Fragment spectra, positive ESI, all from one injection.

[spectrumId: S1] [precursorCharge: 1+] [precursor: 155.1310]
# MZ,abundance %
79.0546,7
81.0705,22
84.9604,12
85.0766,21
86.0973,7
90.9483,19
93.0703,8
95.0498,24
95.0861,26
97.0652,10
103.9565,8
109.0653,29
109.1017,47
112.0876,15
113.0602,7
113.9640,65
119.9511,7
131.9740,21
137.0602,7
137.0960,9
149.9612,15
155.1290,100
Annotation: By mass alone: 112.0876 C5H10N3+, 109.1017 C8H13+, 97.0652 C6H9O+, 95.0861 C7H11+, 85.0766 C4H9N2+, 81.0705 C6H9+. Observed at 0.6 min.

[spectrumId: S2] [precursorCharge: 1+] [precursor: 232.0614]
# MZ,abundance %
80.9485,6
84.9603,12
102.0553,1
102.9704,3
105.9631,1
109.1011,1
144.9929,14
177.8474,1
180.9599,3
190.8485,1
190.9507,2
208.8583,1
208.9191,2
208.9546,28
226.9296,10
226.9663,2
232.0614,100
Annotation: Best ion formula, uncertain: C7H15NNaO4S+. The call may need more than this one scan. Observed at 0.6 min.

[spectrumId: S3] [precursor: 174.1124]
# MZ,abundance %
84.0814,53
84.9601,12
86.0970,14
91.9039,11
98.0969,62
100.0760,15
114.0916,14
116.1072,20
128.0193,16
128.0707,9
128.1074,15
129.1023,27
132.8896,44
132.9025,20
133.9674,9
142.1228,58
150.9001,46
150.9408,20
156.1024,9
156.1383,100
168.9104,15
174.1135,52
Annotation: C8H16NO3+; most likely C8H15NO3 as [M+H]+. No structure assigned. Observed at 0.6 min.

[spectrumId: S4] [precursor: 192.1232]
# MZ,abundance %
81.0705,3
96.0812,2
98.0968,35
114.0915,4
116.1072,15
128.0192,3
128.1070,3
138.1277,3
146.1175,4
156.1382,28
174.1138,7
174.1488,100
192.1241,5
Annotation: The ion is C8H18NO4+. This ion alone may not settle the call. Observed at 0.7 min.

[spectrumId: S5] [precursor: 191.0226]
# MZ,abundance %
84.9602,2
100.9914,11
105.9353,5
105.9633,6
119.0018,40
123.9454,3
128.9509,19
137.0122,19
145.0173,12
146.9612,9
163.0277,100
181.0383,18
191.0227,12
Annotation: Reads as metal adduct ion. Observed at 0.8 min.

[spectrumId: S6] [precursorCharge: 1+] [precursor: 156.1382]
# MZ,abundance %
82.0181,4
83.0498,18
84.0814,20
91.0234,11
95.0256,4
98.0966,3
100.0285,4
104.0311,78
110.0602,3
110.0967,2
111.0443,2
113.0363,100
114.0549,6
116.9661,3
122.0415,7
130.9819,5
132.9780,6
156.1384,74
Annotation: C9H18NO+; most likely C9H17NO as [M+H]+. No structure assigned. Much of the strong signal is not assigned to this ion. Observed at 1.0 min.

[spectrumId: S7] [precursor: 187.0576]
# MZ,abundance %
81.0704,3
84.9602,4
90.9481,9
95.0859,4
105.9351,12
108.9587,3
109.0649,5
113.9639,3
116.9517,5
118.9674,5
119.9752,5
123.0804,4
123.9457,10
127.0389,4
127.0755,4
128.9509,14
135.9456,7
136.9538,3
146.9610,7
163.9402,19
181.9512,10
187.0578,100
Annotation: Best ion formula, uncertain: C6H12NaO5+. The call may need more than this one scan. Observed at 1.0 min.

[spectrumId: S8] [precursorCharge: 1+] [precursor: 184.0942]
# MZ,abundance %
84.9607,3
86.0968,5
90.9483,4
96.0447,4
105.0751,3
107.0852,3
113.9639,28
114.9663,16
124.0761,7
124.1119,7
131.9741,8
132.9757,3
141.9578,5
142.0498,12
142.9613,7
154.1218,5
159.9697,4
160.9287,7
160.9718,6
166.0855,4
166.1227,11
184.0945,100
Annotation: The ion is C7H15NNaO3+. This ion alone may not settle the call. Observed at 1.0 min.

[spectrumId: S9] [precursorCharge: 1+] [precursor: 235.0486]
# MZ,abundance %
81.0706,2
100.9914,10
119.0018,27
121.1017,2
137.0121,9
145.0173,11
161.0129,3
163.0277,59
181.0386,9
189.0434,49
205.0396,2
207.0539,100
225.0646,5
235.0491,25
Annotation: Reads as metal adduct ion. Observed at 1.1 min.

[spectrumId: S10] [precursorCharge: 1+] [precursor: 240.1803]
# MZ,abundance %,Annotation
89.0603,46,C4H9O2+
107.0706,6,C4H11O3+ from *OCCOCCO
133.0860,31,
151.0963,6,C6H15O4+ from *OCCOCCOCCO
177.1113,6,
195.1228,100,C8H19O5+
Annotation: [M+NH4]+ of C10H22O5, probably 3,6,9,12-Tetraoxatetradecan-1-ol, CCOCCOCCOCCOCCO. Observed at 1.5 min.
Chance of each structure for C10H22O5 [M+NH4]+: 3,6,9,12-Tetraoxatetradecan-1-ol, CCOCCOCCOCCOCCO 0.73; something else 0.27

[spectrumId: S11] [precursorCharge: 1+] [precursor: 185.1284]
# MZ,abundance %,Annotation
75.0447,27,C3H7O2+
84.9603,63,
96.0447,3,
102.9706,14,
107.0859,2,
111.0920,100,C6H11N2+
114.9570,3,
117.9801,3,
120.9810,8,
125.1074,2,
125.9864,5,
143.9968,14,
153.1022,16,C8H13N2O+
162.0073,7,
185.1286,37,C9H17N2O2+ precursor
Annotation: C9H17N2O2+; most likely C9H16N2O2 as [M+H]+. No structure assigned. Observed at 1.6 min.

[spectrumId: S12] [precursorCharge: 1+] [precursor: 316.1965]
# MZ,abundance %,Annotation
87.0446,92,C4H7O2+
89.0603,41,C4H9O2+
107.0708,3,
131.0703,9,C6H11O3+
133.0862,8,C6H13O3+
151.0966,90,C6H15O4+
175.0966,100,
193.1072,7,
Annotation: The ion is C12H30NO8+. This ion alone may not settle the call. Observed at 2.4 min.

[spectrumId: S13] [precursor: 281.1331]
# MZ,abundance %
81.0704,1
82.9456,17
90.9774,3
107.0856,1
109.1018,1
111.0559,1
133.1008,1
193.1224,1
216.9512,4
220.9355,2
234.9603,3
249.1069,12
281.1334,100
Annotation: Neutral losses: CH4O to 249.1069. By mass alone: 111.0559 C5H7N2O+, 109.1018 C8H13+, 107.0856 C8H11+, 81.0704 C6H9+. Observed at 2.9 min.

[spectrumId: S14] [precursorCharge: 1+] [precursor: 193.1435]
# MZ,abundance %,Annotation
79.0550,8,C6H7+
81.0706,8,C6H9+
83.0976,5,
95.0863,9,C7H11+
105.0705,12,C8H9+
117.0913,100,C6H13O2+
119.0860,17,
123.1162,7,
129.0206,7,
133.1018,18,
135.0536,5,
135.0807,12,
147.0807,14,
147.1171,8,
175.1122,7,
180.8102,6,
Annotation: C9H21O4+; most likely C9H20O4 as [M+H]+. No structure assigned. Likely class: Organooxygen compounds. Observed at 3.4 min.

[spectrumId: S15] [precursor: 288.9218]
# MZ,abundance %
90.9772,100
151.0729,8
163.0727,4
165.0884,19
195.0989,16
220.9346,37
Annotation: Reads as inorganic or metal-containing ion. This scan alone may not settle the call. Observed at 3.5 min.

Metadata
Source given for the study: environmental samples
Acquired on: Q Exactive
Preparation in this study: XAD resin in situ extraction of marine sediment; methanol elution; LC-MS/MS on Q Exactive.
Study design: Marine sediment was sampled with XAD resin used for in situ extraction of metabolites, and analysed by LC-MS/MS. Runs include sediment extracts, blanks, process controls and a QC.
Extract: XAD resin in situ extraction
Material: marine sediment
Data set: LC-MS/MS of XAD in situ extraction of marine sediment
